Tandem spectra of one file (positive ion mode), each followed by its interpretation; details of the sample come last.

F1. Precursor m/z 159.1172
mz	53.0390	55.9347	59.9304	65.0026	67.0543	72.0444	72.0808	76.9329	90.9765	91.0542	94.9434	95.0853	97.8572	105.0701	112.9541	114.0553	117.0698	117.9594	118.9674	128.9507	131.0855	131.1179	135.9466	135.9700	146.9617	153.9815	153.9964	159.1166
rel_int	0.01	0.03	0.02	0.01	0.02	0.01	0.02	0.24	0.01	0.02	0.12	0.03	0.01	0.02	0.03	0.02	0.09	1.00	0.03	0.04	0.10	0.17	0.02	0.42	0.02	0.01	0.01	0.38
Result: Mass differences fit C2H4 to 131.0855. Ion formula C12H15+; adduct and structure open. A better scan would help confirm this. Some main peaks are unassigned, so the spectrum may be mixed. Retention time: 13.3 min.

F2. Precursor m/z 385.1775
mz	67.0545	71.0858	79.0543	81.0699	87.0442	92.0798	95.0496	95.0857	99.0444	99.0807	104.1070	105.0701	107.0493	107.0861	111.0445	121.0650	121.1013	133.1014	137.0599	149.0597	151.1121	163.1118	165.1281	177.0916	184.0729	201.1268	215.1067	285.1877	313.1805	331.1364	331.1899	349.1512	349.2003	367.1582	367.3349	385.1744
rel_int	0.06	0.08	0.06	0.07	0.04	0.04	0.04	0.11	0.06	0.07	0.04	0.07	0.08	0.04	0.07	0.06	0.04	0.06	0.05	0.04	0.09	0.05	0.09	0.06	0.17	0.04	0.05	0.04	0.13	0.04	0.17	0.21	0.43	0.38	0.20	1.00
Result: Mass differences fit HCl to 349.2003. Small ions: 151.1121 C10H15O+, 111.0445 C6H7O2+, 107.0493 C7H7O+, 105.0701 C8H9+, 99.0807 C6H11O+, 95.0857 C7H11+, 81.0699 C6H9+, 71.0858 C5H11+. No confident formula. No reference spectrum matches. Retention time: 13.4 min.

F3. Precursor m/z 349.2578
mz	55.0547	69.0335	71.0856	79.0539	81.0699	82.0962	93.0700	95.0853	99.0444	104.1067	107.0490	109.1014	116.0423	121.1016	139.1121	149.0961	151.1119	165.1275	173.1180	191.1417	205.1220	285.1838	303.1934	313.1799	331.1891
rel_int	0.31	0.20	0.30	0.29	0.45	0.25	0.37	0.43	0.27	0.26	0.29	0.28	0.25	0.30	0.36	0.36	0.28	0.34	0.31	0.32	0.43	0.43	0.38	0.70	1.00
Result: Small ions: 165.1275 C11H17O+, 149.0961 C10H13O+, 139.1121 C9H15O+, 121.1016 C9H13+, 95.0853 C7H11+, 93.0700 C7H9+, 81.0699 C6H9+, 55.0547 C4H7+. No confident formula. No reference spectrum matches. Retention time: 13.3 min.

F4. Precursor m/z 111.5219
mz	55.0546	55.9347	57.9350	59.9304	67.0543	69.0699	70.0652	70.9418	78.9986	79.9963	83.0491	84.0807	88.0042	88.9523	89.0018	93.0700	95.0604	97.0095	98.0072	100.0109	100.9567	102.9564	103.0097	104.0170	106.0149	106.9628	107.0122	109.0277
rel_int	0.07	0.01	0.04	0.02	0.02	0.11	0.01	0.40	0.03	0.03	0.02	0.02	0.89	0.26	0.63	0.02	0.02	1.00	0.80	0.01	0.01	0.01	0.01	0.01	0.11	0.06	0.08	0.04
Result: No confident formula. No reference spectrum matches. Retention time: 13.4 min.

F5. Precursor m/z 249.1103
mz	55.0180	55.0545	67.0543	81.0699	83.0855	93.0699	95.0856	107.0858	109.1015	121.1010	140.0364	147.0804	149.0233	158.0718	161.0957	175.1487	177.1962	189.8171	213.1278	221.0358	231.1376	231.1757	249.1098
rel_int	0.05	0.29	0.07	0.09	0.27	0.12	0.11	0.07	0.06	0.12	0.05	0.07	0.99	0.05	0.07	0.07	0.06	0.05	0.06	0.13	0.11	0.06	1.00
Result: Small ions: 121.1010 C9H13+, 107.0858 C8H11+, 95.0856 C7H11+, 93.0699 C7H9+, 83.0855 C6H11+, 81.0699 C6H9+, 67.0543 C5H7+, 55.0545 C4H7+. No confident formula. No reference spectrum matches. Retention time: 13.3 min.

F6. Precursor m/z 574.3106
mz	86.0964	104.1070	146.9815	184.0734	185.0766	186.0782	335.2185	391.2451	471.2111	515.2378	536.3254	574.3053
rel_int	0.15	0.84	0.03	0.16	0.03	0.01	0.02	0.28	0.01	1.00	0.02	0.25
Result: Mass differences fit C3H9N to 515.2378. A weak lead: LPC 18:2;O2, C26H50NO9P, [M+Na]+. Retention time: 13.4 min.

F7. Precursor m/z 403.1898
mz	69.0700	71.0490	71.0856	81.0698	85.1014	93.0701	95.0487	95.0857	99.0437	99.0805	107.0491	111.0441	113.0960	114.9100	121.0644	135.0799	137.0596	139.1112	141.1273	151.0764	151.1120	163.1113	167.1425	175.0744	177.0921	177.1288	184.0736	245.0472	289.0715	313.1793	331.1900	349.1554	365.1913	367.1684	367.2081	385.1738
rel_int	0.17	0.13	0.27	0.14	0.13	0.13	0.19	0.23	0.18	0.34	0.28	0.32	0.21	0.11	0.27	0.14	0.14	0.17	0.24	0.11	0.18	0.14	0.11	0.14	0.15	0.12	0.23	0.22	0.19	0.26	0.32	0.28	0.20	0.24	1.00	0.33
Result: Mass differences fit 2 H2O to 367.1684. Small ions: 141.1273 C9H17O+, 121.0644 C8H9O+, 113.0960 C7H13O+, 111.0441 C6H7O2+, 107.0491 C7H7O+, 99.0805 C6H11O+, 95.0857 C7H11+, 71.0856 C5H11+. No confident formula. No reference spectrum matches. Retention time: 13.3 min.

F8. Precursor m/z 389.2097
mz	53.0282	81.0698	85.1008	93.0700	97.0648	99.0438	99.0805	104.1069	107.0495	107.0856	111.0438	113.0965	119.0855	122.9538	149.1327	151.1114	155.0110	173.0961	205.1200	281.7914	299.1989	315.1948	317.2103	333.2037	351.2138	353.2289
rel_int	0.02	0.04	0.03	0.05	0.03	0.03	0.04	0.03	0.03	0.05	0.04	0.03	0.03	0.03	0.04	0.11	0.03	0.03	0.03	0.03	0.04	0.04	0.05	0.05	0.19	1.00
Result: Small ions: 151.1114 C10H15O+, 93.0700 C7H9+. No confident formula. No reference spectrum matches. Retention time: 13.3 min.

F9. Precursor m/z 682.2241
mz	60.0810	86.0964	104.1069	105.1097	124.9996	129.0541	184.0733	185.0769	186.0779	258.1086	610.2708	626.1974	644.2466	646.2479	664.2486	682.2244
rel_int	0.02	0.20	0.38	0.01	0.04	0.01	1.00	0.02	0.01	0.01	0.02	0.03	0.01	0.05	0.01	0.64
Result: Small ions: 104.1069 C5H14NO+, 86.0964 C5H12N+. No confident formula. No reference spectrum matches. Retention time: 13.3 min.

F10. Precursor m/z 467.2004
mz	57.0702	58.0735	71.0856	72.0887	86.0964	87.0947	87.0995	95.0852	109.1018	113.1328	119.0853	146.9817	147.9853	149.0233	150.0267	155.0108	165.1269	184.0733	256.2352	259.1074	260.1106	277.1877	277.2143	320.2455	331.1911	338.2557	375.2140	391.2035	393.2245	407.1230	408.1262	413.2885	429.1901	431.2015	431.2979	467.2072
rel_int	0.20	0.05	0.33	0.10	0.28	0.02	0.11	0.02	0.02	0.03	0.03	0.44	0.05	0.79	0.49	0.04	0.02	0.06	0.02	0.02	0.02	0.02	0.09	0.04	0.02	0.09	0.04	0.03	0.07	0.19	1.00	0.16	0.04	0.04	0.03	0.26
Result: Mass differences fit C3H9N to 408.1262. Small ions: 86.0964 C5H12N+, 71.0856 C5H11+, 57.0702 C4H9+. No confident formula. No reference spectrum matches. Retention time: 13.3 min.

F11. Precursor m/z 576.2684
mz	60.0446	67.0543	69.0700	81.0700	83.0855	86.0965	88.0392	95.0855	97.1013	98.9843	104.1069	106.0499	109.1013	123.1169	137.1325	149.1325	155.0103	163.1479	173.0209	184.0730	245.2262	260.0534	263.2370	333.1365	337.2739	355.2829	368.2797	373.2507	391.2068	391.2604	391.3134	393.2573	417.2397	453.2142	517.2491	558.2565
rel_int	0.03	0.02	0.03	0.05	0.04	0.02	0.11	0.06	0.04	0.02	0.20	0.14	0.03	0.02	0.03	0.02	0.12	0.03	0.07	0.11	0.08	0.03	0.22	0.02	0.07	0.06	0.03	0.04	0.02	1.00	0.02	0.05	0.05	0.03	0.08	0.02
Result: Small ions: 106.0499 C3H8NO3+, 104.1069 C5H14NO+, 95.0855 C7H11+, 88.0392 C3H6NO2+. No confident formula. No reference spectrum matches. Retention time: 13.4 min.

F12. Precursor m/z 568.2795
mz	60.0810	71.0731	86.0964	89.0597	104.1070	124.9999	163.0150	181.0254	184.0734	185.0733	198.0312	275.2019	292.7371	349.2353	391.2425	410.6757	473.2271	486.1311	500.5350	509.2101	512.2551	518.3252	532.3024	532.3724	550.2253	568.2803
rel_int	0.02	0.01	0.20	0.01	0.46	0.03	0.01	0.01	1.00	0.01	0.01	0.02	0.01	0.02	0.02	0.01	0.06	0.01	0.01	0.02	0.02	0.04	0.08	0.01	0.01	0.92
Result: Small ions: 104.1070 C5H14NO+, 86.0964 C5H12N+. No confident formula. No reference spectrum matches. Retention time: 13.3 min.

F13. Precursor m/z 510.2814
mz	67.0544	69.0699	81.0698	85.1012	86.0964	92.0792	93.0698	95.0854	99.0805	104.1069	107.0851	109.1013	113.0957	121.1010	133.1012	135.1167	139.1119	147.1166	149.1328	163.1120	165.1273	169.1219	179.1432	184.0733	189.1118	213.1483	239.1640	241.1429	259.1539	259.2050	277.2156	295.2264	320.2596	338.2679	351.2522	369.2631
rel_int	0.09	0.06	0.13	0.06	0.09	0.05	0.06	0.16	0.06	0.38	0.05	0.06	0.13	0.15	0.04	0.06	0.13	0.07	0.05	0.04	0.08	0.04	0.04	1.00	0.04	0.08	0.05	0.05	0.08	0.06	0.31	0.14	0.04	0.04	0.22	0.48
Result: Mass differences fit C2H8NO4P to 369.2631. Best ion formula, uncertain: C23H45NO9P+. Another ion of the same compound would help confirm this. Retention time: 13.3 min.

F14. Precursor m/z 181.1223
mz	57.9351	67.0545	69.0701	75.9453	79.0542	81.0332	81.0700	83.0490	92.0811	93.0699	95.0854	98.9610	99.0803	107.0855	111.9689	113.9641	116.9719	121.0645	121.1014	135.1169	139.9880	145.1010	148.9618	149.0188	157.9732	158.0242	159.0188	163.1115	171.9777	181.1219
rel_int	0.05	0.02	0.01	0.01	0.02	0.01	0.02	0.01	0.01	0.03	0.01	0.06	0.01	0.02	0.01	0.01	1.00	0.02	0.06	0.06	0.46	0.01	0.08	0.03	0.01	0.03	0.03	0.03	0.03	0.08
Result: Ion formula C11H17O2+; adduct and structure open. A better scan would help confirm this. Some main peaks are unassigned, so the spectrum may be mixed. Retention time: 13.3 min.

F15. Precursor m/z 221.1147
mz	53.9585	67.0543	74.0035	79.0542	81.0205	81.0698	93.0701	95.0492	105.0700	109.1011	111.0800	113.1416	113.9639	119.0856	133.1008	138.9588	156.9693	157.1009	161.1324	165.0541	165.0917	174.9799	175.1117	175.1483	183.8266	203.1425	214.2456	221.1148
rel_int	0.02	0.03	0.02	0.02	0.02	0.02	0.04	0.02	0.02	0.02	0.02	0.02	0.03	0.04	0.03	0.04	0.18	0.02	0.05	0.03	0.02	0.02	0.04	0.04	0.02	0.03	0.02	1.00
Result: Best ion formula, uncertain: C11H18NaO3+. A better scan would help confirm this. Retention time: 13.3 min.

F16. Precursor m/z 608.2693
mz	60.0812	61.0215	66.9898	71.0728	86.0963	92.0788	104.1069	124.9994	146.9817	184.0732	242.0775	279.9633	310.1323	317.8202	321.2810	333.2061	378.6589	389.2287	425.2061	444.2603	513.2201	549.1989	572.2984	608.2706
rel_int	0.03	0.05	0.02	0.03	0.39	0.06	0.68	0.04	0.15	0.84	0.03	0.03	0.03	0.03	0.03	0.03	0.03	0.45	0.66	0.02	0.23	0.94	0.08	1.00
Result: Small ions: 104.1069 C5H14NO+, 86.0963 C5H12N+. No confident formula. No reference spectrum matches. Retention time: 13.2 min.

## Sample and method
Sample origin: Homo sapiens
Method: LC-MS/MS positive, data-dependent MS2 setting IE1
Material: serum (reference material SRM 909c)
Title: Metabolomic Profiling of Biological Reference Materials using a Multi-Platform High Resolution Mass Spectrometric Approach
Tags: Metabolomics, Biofluid
MassIVE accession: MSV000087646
